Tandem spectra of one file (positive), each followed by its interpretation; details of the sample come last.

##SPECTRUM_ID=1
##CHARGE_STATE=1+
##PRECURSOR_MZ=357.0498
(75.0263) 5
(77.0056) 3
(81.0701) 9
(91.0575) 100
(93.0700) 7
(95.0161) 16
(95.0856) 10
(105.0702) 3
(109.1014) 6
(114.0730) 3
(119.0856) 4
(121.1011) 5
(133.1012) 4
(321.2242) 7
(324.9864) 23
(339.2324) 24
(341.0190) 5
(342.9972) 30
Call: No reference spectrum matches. No formula scored well. Fragments with one fitting formula: 121.1011 C9H13+, 109.1014 C8H13+, 95.0856 C7H11+, 93.0700 C7H9+, 81.0701 C6H9+. Eluted at 5.1 min.

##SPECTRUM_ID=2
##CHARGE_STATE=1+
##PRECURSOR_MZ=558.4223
(87.0443) 6 = C4H7O2+
(89.0600) 8 = C4H9O2+
(99.0804) 5 = C6H11O+
(101.0959) 4
(115.0752) 15 = C6H11O2+
(117.0910) 100 = C6H13O2+
(133.0860) 3
(175.1331) 44 = C9H19O3+
(233.1744) 15 = C12H25O4+
(251.1843) 3
(541.3941) 4 = C27H57O10+ (NH3 lost)
Call: [M+NH4]+ of C27H56O10; best candidate, uncertain: PPG (9), CC(O)COC(C)COC(C)COC(C)COC(C)COC(C)COC(C)COC(C)COC(C)CO. Likely class: Organooxygen compounds. Confidence 0.67. Eluted at 5.3 min.
Ranked candidates for C27H56O10 [M+NH4]+: PPG (9), CC(O)COC(C)COC(C)COC(C)COC(C)COC(C)COC(C)COC(C)COC(C)CO (0.67); none of these (0.33)

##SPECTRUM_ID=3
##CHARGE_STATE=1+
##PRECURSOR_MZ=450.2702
(97.1013) 24 = C7H13+
(101.0596) 5 = C5H9O2+
(107.0855) 7 = C8H11+
(111.0440) 14 = C6H7O2+
(115.0753) 5 = C6H11O2+
(125.0962) 39 = C8H13O+
(129.0546) 7 = C6H9O3+
(143.0705) 15 = C7H11O3+
(153.0912) 5 = C9H13O2+
(161.0807) 13 = C7H13O4+
(171.1018) 18 = C9H15O3+
(189.1124) 37 = C9H17O4+
(201.1124) 5 = C10H17O4+
(215.1278) 20 = C11H19O4+
(227.1280) 65 = C12H19O4+
(245.1386) 100 = C12H21O5+
(397.2211) 17 = C21H33O7+ (2 H2O + NH3 lost)
(415.2328) 37 = C21H35O8+ (H2O + NH3 lost)
Call: Tentative composition C21H40NO9+. Eluted at 5.0 min.

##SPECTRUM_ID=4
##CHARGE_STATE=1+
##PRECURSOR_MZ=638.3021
(87.0442) 30 = C4H7O2+
(105.0545) 4
(155.0703) 100 = C8H11O3+
(173.0809) 21 = C8H13O4+
(191.0912) 8 = C8H15O5+
(241.1074) 15 = C12H17O5+
(259.1176) 28 = C12H19O6+
(277.1280) 7 = C12H21O7+
(345.1542) 19 = C16H25O8+
(363.1643) 5 = C16H27O9+
(431.1924) 6 = C20H31O10+
Call: [M+NH4]+ of C28H44O15, probably CC(O)CC(=O)OC(C)CC(=O)OC(C)CC(=O)OC(C)CC(=O)OC(C)CC(=O)OC(C)CC(=O)OC(C)CC(=O)O. Likely class: Carboxylic acids and derivatives. Confidence 0.75. Eluted at 5.4 min.
Ranked candidates for C28H44O15 [M+NH4]+: CC(O)CC(=O)OC(C)CC(=O)OC(C)CC(=O)OC(C)CC(=O)OC(C)CC(=O)OC(C)CC(=O)OC(C)CC(=O)O (0.75); none of these (0.25)

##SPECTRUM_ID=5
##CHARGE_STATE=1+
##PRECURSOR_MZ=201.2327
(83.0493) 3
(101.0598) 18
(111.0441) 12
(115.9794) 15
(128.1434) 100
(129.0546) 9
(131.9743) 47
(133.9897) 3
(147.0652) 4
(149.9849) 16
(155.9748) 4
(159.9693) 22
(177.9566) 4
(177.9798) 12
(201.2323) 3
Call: Tentative composition C12H29N2+. The call may need more than this one scan. Some main peaks are unassigned, so the spectrum may be mixed. Eluted at 0.5 min.

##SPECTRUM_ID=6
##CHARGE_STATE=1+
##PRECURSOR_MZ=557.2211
(195.0634) 24 = C8H12NaO4+
(212.0478) 4 = C13H8O3+•
(213.0739) 13 = C8H14NaO5+
(281.0995) 42 = C12H18NaO6+
(299.1096) 12 = C12H20NaO7+
(367.1340) 25 = C16H24NaO8+ (C8H14O5 lost)
(367.9282) 6
(385.1479) 8
(453.1729) 11
(454.8522) 5
(471.1834) 9
(557.2208) 100 = precursor
Call: [M+Na]+ of C24H38O13, probably CC(O)CC(=O)OC(C)CC(=O)OC(C)CC(=O)OC(C)CC(=O)OC(C)CC(=O)OC(C)CC(=O)O. Likely class: Carboxylic acids and derivatives. Confidence 0.79. Eluted at 5.1 min.
Ranked candidates for C24H38O13 [M+Na]+: CC(O)CC(=O)OC(C)CC(=O)OC(C)CC(=O)OC(C)CC(=O)OC(C)CC(=O)OC(C)CC(=O)O (0.79); none of these (0.21)

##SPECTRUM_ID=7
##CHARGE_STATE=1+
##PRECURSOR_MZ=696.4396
(87.0442) 16 = C4H7O2+
(89.0598) 100 = C4H9O2+
(131.0706) 4 = C6H11O3+
(133.0860) 60
(177.1123) 12 = C8H17O4+
Call: [M+NH4]+ of C30H62O16, probably HO-PEG15-OH, OCCOCCOCCOCCOCCOCCOCCOCCOCCOCCOCCOCCOCCOCCOCCO. Likely class: Organooxygen compounds. Confidence 0.89. Eluted at 3.4 min.
Ranked candidates for C30H62O16 [M+NH4]+: HO-PEG15-OH, OCCOCCOCCOCCOCCOCCOCCOCCOCCOCCOCCOCCOCCOCCOCCO (0.89); none of these (0.11)

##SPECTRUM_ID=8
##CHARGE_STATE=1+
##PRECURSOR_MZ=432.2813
(87.0441) 5 = C4H7O2+
(89.0598) 100 = C4H9O2+
(133.0860) 75
(177.1123) 20 = C8H17O4+
(221.1382) 4 = C10H21O5+
(415.2543) 25 = C18H39O10+ (NH3 lost)
Call: [M+NH4]+ of C18H38O10, probably Nonaethylene glycol, OCCOCCOCCOCCOCCOCCOCCOCCOCCO. Likely class: Organooxygen compounds. Confidence 0.75. Eluted at 2.7 min.
Ranked candidates for C18H38O10 [M+NH4]+: Nonaethylene glycol, OCCOCCOCCOCCOCCOCCOCCOCCOCCO (0.75); none of these (0.25)

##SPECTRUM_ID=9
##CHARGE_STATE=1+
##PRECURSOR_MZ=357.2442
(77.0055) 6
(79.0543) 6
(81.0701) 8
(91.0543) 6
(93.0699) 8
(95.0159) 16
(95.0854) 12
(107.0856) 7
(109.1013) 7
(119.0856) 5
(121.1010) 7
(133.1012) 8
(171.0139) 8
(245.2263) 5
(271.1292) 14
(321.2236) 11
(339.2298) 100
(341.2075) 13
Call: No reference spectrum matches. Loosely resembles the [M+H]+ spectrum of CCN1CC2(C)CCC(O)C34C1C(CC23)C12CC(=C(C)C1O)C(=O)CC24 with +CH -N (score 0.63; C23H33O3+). Candidate ion formulas, none certain: C23H33O3+, score 0.80. Assuming C23H33O3+: fragments: 339.2298 C23H31O2+, 321.2236 C23H29O+, 245.2263 C18H29+, 121.1010 C9H13+, 119.0856 C9H11+, 109.1013 C8H13+, 107.0856 C8H11+, 95.0854 C7H11+, 93.0699 C7H9+, 91.0543 C7H7+, 81.0701 C6H9+, 79.0543 C6H7+. Precursor loses 2 H2O to 321.2236. Eluted at 5.4 min.

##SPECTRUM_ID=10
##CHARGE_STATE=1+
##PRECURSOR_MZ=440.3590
(83.0857) 5 = C6H11+
(87.0440) 3
(89.0598) 86 = C4H9O2+
(97.1012) 8 = C7H13+
(107.0703) 7 = C4H11O3+
(111.1169) 6 = C8H15+
(133.0859) 64
(151.0969) 9 = C6H15O4+
(177.1120) 9 = C8H17O4+
(195.1226) 16 = C8H19O5+
(239.1490) 100 = C10H23O6+
Call: Likely formula C22H46O7 ([M+NH4]+, ion C22H50NO7+). Confidence 0.95. Eluted at 5.4 min.
Ranked candidates for C22H46O7 [M+NH4]+: OCCCCCCCCCCCCOCCOCCOCCOCCOCCO (0.21); CCCCCCCCCCC(O)COCCOCCOCCOCCOCCO (0.05); none of these (0.74)

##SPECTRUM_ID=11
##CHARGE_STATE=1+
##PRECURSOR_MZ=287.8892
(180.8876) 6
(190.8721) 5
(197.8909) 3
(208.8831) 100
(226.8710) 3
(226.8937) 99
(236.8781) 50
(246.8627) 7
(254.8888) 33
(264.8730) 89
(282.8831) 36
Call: Likely inorganic or metal-containing ion. Confidence 0.80. Eluted at 0.5 min.

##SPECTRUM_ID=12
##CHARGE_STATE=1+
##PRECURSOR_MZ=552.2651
(87.0442) 40 = C4H7O2+
(105.0550) 9 = C4H9O3+
(155.0704) 100 = C8H11O3+
(173.0811) 23 = C8H13O4+
(191.0919) 10 = C8H15O5+
(241.1067) 10 = C12H17O5+
(259.1177) 32 = C12H19O6+
(277.1285) 10 = C12H21O7+
(345.1556) 15 = C16H25O8+
(363.1651) 9 = C16H27O9+ (C8H15NO4 lost)
Call: [M+NH4]+ of C24H38O13, probably CC(O)CC(=O)OC(C)CC(=O)OC(C)CC(=O)OC(C)CC(=O)OC(C)CC(=O)OC(C)CC(=O)O. Likely class: Carboxylic acids and derivatives. Confidence 0.76. Eluted at 5.1 min.
Ranked candidates for C24H38O13 [M+NH4]+: CC(O)CC(=O)OC(C)CC(=O)OC(C)CC(=O)OC(C)CC(=O)OC(C)CC(=O)OC(C)CC(=O)O (0.76); none of these (0.24)

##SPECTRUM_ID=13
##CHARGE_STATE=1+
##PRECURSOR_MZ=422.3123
(81.0700) 11 = C6H9+
(85.1012) 12 = C6H13+
(95.0856) 12 = C7H11+
(109.1012) 9 = C8H13+
(113.0963) 16 = C7H13O+
(121.1014) 10 = C9H13+
(125.0962) 7 = C8H13O+
(139.1117) 10 = C9H15O+
(165.1273) 18 = C11H17O+
(195.1228) 12 = C8H19O5+
(241.1433) 8
(259.1544) 15
(277.2163) 100 = C18H29O2+ (C3H15NO5 lost)
(295.2268) 54 = C18H31O3+ (C3H13NO4 lost)
(342.2704) 20
(351.2532) 12 = C21H35O4+ (H9NO3 lost)
(369.2643) 39 = C21H37O5+ (2 H2O + NH3 lost)
(387.2746) 35 = C21H39O6+ (H2O + NH3 lost)
Call: Tentatively the lipid MG 18:1;O3 (C21H40O7, [M+NH4]+). Confidence 0.50. Eluted at 4.9 min.

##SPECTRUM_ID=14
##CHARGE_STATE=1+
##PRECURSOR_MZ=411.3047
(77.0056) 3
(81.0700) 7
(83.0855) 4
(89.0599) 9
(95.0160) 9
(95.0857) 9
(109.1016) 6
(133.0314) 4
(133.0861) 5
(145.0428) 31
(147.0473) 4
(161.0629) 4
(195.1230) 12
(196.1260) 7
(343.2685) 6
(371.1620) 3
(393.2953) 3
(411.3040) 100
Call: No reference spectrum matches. No formula scored well. Fragments with one fitting formula: 109.1016 C8H13+, 95.0857 C7H11+, 89.0599 C4H9O2+, 83.0855 C6H11+, 81.0700 C6H9+. Often a marker: 89.0599 (polyethylene glycol unit); isomers are possible. Eluted at 5.5 min.

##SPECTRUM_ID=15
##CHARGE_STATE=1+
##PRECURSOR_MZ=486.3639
(87.0443) 8 = C4H7O2+
(89.0598) 100 = C4H9O2+
(99.1170) 5 = C7H15+
(117.0911) 7 = C6H13O2+
(133.0860) 53
(143.1432) 5 = C9H19O+
(177.1124) 14 = C8H17O4+
(187.1692) 14 = C11H23O2+
(221.1385) 3
(231.1957) 6 = C13H27O3+
(371.2288) 4 = C16H35O9+ (C7H17N lost)
(469.3373) 15 = C23H49O9+ (NH3 lost)
(486.3649) 4 = precursor
Call: [M+NH4]+ of C23H48O9; best candidate, uncertain: CCCCCCCOCCOCCOCCOCCOCCOCCOCCOCCO. Likely class: Organooxygen compounds. Confidence 0.52. Eluted at 5.5 min.
Ranked candidates for C23H48O9 [M+NH4]+: CCCCCCCOCCOCCOCCOCCOCCOCCOCCOCCO (0.52); CCC(C)CCCOCCOCCOCCOCCOCCOCCOCCOCCO (0.03); none of these (0.45)

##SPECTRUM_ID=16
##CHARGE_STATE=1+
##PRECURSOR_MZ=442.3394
(87.0441) 4 = C4H7O2+
(89.0598) 15 = C4H9O2+
(99.0442) 16 = C5H7O2+
(101.0962) 4 = C6H13O+
(115.0754) 9 = C6H11O2+
(117.0911) 100 = C6H13O2+
(133.0860) 9
(149.0236) 3
(169.1224) 8 = C10H17O2+
(175.1330) 38 = C9H19O3+
(215.1272) 5 = C11H19O4+
(233.1747) 17 = C12H25O4+
(251.1855) 6 = C12H27O5+ (C9H21NO3 lost)
(283.1756) 4
(425.3121) 18 = C21H45O8+ (NH3 lost)
Call: [M+NH4]+ of C21H44O8, probably PPG (7), CC(O)COC(C)COC(C)COC(C)COC(C)COC(C)COC(C)CO. Likely class: Organooxygen compounds. Confidence 0.73. Eluted at 4.7 min.
Ranked candidates for C21H44O8 [M+NH4]+: PPG (7), CC(O)COC(C)COC(C)COC(C)COC(C)COC(C)COC(C)CO (0.73); CC(O)COCC(C)OCC(C)OCC(C)OCC(C)OCC(C)OCC(C)O (0.04); none of these (0.23)

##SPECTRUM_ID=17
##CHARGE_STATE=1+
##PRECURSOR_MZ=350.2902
(81.0700) 26 = C6H9+
(83.0858) 10 = C6H11+
(85.0650) 11 = C5H9O+
(85.1014) 11 = C6H13+
(93.0700) 9 = C7H9+
(95.0854) 32 = C7H11+
(109.1011) 23 = C8H13+
(113.0962) 12 = C7H13O+
(121.1014) 13 = C9H13+
(123.1170) 11 = C9H15+
(133.1015) 9
(135.1168) 11 = C10H15+
(188.1470) 21
(199.1693) 27
(227.2013) 12
(261.2215) 10 = C18H29O+ (H11NO4 lost)
(279.2322) 81 = C18H31O2+ (H9NO3 lost)
(350.2881) 100 = precursor
Call: Likely formula C18H36O5 ([M+NH4]+, ion C18H40NO5+). Likely class: Fatty Acyls. Confidence 0.75. Eluted at 5.4 min.

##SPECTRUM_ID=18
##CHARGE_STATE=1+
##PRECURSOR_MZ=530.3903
(87.0442) 10 = C4H7O2+
(89.0598) 100 = C4H9O2+
(99.1170) 5 = C7H15+
(117.0910) 8 = C6H13O2+
(133.0860) 49
(177.1122) 14 = C8H17O4+
(187.1694) 11 = C11H23O2+
(221.1383) 3
(231.1957) 7 = C13H27O3+
(328.2033) 4
(329.2060) 3
(513.3632) 12 = C25H53O10+ (NH3 lost)
(530.3863) 4 = precursor
Call: [M+NH4]+ of C25H52O10; best candidate, uncertain: CCCCCCCOCCOCCOCCOCCOCCOCCOCCOCCOCCO. Likely class: Organooxygen compounds. Confidence 0.62. Eluted at 5.5 min.
Ranked candidates for C25H52O10 [M+NH4]+: CCCCCCCOCCOCCOCCOCCOCCOCCOCCOCCOCCO (0.62); none of these (0.38)

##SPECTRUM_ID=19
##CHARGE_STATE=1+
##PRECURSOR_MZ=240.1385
(91.0543) 100 = C7H7+ (C9H11NO lost)
(106.0653) 5 = C7H8N+ (C9H10O lost)
(120.0809) 20 = C8H10N+ (C8H8O lost)
(181.1013) 21 = C14H13+ (C2H5NO lost)
(240.1385) 49 = precursor
Call: [M+H]+ of C16H17NO; best candidate, uncertain: N,N-dibenzylacetamide, CC(=O)N(Cc1ccccc1)Cc1ccccc1. Likely class: Benzene and substituted derivatives. Confidence 0.59. Eluted at 5.5 min.
Ranked candidates for C16H17NO [M+H]+: N,N-dibenzylacetamide, CC(=O)N(Cc1ccccc1)Cc1ccccc1 (0.59); none of these (0.41)

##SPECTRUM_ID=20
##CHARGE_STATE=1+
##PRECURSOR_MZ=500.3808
(87.0443) 7 = C4H7O2+
(89.0600) 7 = C4H9O2+
(89.0652) 3
(97.0651) 4
(101.0967) 3
(115.0758) 14 = C6H11O2+
(117.0911) 100 = C6H13O2+
(133.0865) 8
(143.1068) 4 = C8H15O2+
(159.1395) 3
(175.1331) 46 = C9H19O3+
(233.1743) 19 = C12H25O4+
(251.1859) 4
(268.2212) 3
(351.1059) 4
(483.3497) 8 = C24H51O9+ (NH3 lost)
Call: [M+NH4]+ of C24H50O9, probably PPG (8), CC(O)COC(C)COC(C)COC(C)COC(C)COC(C)COC(C)COC(C)CO. Likely class: Organooxygen compounds. Confidence 0.75. Eluted at 5.0 min.
Ranked candidates for C24H50O9 [M+NH4]+: PPG (8), CC(O)COC(C)COC(C)COC(C)COC(C)COC(C)COC(C)COC(C)CO (0.75); OCCCOCCCOCCCOCCCOCCCOCCCOCCCOCCCO (0.05); CC(O)COC(C)COC(C)COC(C)COCC(C)OCC(C)OCC(C)OCC(C)O (0.04); none of these (0.16)

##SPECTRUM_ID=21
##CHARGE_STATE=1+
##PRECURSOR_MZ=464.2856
(82.9475) 5
(91.8874) 7
(101.0598) 11 = C5H9O2+
(111.0442) 29 = C6H7O2+
(120.8501) 5
(129.0544) 47 = C6H9O3+
(147.0652) 28 = C6H11O4+
(183.1021) 13 = C10H15O3+
(201.1123) 100 = C10H17O4+
(329.1587) 29
(401.2166) 21 = C20H33O8+ (C2H9NO lost)
(464.2862) 11 = precursor
Call: Likely formula C22H38O9 ([M+NH4]+, ion C22H42NO9+). Confidence 0.83. Eluted at 4.8 min.

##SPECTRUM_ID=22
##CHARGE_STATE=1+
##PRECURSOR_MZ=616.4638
(87.0443) 17 = C4H7O2+
(89.0598) 80 = C4H9O2+
(99.0806) 5 = C6H11O+
(101.0962) 7 = C6H13O+
(115.0757) 20 = C6H11O2+
(117.0911) 100 = C6H13O2+
(133.0860) 57
(151.0961) 7 = C6H15O4+
(175.1331) 47 = C9H19O3+
(177.1124) 13 = C8H17O4+
(195.1229) 10 = C8H19O5+
(233.1753) 23 = C12H25O4+
(239.1491) 12 = C10H23O6+
(283.1750) 9 = C12H27O7+
(291.2176) 5 = C15H31O5+
(327.2015) 7 = C14H31O8+
(371.2271) 4 = C16H35O9+
(415.2501) 15
Call: Likely PPG (10), CC(O)COC(C)COC(C)COC(C)COC(C)COC(C)COC(C)COC(C)COC(C)COC(C)CO or a close isomer (C30H62O11, [M+NH4]+). Likely class: Organooxygen compounds. Confidence 0.88. Eluted at 5.5 min.
Ranked candidates for C30H62O11 [M+NH4]+: PPG (10), CC(O)COC(C)COC(C)COC(C)COC(C)COC(C)COC(C)COC(C)COC(C)COC(C)CO (0.46); CC(O)COC(C)COC(C)COC(C)COC(C)COCC(C)OCC(C)OCC(C)OCC(C)OCC(C)O (0.05); none of these (0.49)

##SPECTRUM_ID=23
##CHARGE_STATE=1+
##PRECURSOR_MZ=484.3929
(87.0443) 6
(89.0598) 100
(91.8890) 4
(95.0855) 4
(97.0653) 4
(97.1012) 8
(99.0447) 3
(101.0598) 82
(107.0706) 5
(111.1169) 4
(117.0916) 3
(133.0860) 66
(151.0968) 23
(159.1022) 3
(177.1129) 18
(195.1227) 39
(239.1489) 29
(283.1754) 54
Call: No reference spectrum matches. No formula scored well. Fragments with one fitting formula: 97.1012 C7H13+, 89.0598 C4H9O2+, 87.0443 C4H7O2+. Often a marker: 89.0598 (polyethylene glycol unit); isomers are possible. Eluted at 5.5 min.

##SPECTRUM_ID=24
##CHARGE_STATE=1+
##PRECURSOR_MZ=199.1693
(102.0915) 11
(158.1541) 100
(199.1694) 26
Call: Likely formula C12H22O2 ([M+H]+, ion C12H23O2+). Some main peaks are unassigned, so the spectrum may be mixed. Eluted at 5.1 min.

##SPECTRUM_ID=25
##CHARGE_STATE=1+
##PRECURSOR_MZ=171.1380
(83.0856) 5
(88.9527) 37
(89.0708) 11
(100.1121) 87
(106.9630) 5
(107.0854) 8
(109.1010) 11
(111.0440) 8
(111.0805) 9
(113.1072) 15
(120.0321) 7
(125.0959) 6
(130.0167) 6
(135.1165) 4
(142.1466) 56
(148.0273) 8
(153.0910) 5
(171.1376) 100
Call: Likely formula C10H18O2 ([M+H]+, ion C10H19O2+). Some main peaks are unassigned, so the spectrum may be mixed. Eluted at 4.4 min.

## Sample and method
Acquired on: Q Exactive
Study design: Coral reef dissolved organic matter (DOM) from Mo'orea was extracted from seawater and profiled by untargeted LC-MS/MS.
Method: Q Exactive LC-MS/MS, PPL extract
Run type: blank
Title: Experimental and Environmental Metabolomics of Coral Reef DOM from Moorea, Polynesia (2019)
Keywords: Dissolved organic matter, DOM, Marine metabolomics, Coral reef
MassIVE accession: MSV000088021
